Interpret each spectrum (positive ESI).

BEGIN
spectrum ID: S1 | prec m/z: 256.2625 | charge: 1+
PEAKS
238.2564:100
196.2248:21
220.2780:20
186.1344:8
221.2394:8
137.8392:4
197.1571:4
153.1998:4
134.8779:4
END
Ion formula probably C16H34NO+. A better scan would help confirm this. Elutes at 24.1 min.

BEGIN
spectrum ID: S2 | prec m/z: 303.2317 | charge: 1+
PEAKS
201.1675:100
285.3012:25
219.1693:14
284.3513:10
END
The ion is C20H31O2+. A better scan would help confirm this. Some main peaks are unassigned, so the spectrum may be mixed. Elutes at 23.8 min.

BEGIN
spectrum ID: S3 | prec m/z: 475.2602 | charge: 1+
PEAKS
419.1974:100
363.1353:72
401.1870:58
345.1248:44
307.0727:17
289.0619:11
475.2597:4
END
Neutral losses: C4H8 to 419.1974. Candidate ion formulas, none certain: C34H35O2+ (score 0.67, explains 97%); C29H35N2O4+ (score 0.17, explains 100%); C26H39N2O4S+ (score 0.11, explains 100%). Assuming C34H35O2+: assigned ions: 419.1974 C30H27O2+, 401.1870 C30H25O+, 363.1353 C26H19O2+, 345.1248 C26H17O+. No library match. Elutes at 25.0 min.

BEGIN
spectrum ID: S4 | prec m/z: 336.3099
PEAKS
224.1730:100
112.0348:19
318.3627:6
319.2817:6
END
The ion is C19H38N5+. A better scan would help confirm this. Some main peaks are unassigned, so the spectrum may be mixed. Elutes at 24.5 min.

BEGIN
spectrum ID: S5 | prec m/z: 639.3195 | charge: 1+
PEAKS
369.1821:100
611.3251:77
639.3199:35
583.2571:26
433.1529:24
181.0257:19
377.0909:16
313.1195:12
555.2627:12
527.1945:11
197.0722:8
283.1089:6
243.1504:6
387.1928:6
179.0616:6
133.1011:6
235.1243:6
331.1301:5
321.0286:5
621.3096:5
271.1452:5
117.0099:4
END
Neutral losses: CO to 611.3251, C4H8 to 583.2571. Candidate ion formulas, none certain: C42H43N2O4+ (score 0.19, explains 100%). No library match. Elutes at 23.9 min.

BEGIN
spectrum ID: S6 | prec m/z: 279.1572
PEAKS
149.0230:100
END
Tentatively Dibutyl phthalate, CCCCOC(=O)c1ccccc1C(=O)OCCCC or a related isomer (C16H22O4, [M+H]+). Class: Benzene and substituted derivatives. Elutes at 24.6 min.
Structure candidates for C16H22O4 [M+H]+, most likely first: Dibutyl phthalate, CCCCOC(=O)c1ccccc1C(=O)OCCCC (52%); Diisobutyl phthalate, CC(C)COC(=O)c1ccccc1C(=O)OCC(C)C (7%); MEHP, CCCCC(CC)COC(=O)c1ccccc1C(=O)O (5%); not listed (36%)
Fragment ions: 149.0230 C8H5O3+ (C8H18O lost)

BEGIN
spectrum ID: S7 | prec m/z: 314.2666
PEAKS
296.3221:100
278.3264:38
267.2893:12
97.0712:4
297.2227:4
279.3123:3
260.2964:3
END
Ion formula probably C18H36NO3+. A better scan would help confirm this. Some main peaks are unassigned, so the spectrum may be mixed. Elutes at 24.3 min.

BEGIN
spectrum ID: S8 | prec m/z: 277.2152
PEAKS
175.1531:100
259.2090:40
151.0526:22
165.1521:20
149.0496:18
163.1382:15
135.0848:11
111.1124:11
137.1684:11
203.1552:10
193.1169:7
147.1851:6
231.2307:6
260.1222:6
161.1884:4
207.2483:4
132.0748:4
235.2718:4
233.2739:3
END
Ion formula probably C18H29O2+. A better scan would help confirm this. Some main peaks are unassigned, so the spectrum may be mixed. Elutes at 24.2 min.

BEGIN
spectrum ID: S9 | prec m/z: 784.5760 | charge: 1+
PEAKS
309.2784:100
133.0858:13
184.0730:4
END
Likely formula C40H78O13 ([M+NH4]+, ion C40H82NO13+). A better scan would help confirm this. Elutes at 25.1 min.
Structure candidates for C40H78O13 [M+NH4]+, most likely first: CCCCCCCCC=CCCCCCCCC(=O)OCCOCCOCCOCCOCCOCCOCCOCCOCCOCCOCCO (in silico) (13%); not listed (87%)
Fragment ions: 309.2784 C20H37O2+; 133.0858 C6H13O3+

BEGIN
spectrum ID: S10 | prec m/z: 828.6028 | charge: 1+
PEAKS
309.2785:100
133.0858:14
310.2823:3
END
Tentatively CCCCCCCCC=CCCCCCCCC(=O)OCCOCCOCCOCCOCCOCCOCCOCCOCCOCCOCCOCCO or a related isomer (C42H82O14, [M+NH4]+). Elutes at 24.9 min.
Structure candidates for C42H82O14 [M+NH4]+, most likely first: CCCCCCCCC=CCCCCCCCC(=O)OCCOCCOCCOCCOCCOCCOCCOCCOCCOCCOCCOCCO (40%); CCCCCCCCC=CCCCCCCCC(=O)C(O)COCCOCCOCCOCCOCCOCCOCCOCCOCCOCCOCCO (5%); not listed (55%)
Fragment ions: 309.2785 C20H37O2+; 133.0858 C6H13O3+

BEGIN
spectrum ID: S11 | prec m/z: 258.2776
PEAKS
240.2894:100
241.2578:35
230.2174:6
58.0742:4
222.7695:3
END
Ion formula probably C16H36NO+. A better scan would help confirm this. Some main peaks are unassigned, so the spectrum may be mixed. Elutes at 24.6 min.

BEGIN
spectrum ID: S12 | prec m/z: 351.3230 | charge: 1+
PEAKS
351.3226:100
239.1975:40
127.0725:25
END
Likely formula C19H38N6 ([M+H]+, ion C19H39N6+). Elutes at 23.8 min.
Structure candidates for C19H38N6 [M+H]+, most likely first: CC(C)(C)CC(C)(C)Nc1nc(N)nc(NC(C)(C)CC(C)(C)C)n1 (in silico) (18%); not listed (82%)
Fragment ions: 351.3226 C19H39N6+ precursor; 239.1975 C11H23N6+ (C8H16 lost)

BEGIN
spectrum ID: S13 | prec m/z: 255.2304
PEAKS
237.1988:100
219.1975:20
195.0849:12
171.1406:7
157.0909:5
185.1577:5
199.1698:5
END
The ion is C16H31O2+. A better scan would help confirm this. Some main peaks are unassigned, so the spectrum may be mixed. Elutes at 24.3 min.

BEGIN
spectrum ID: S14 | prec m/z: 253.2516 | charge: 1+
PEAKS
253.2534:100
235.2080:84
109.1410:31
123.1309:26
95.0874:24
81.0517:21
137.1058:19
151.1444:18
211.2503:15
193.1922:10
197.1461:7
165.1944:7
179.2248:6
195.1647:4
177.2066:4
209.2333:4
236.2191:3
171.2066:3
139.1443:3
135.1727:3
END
The ion is C17H33O+. A better scan would help confirm this. Some main peaks are unassigned, so the spectrum may be mixed. Elutes at 24.1 min.

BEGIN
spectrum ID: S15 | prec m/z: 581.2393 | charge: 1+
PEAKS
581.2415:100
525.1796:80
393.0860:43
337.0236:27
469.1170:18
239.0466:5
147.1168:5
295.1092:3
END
Neutral losses: C4H8 to 525.1796. Small ions: 147.1168 C11H15+. Candidate ion formulas, none certain: C25H41O15+ (score 0.25, explains 100%). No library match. Elutes at 24.6 min.

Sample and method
Species: Homo sapiens
Acquired on: LTQ Orbitrap Velos
Treatment: mock infection (control)
Time: 24 h
Material: primary lung fibroblasts
Method: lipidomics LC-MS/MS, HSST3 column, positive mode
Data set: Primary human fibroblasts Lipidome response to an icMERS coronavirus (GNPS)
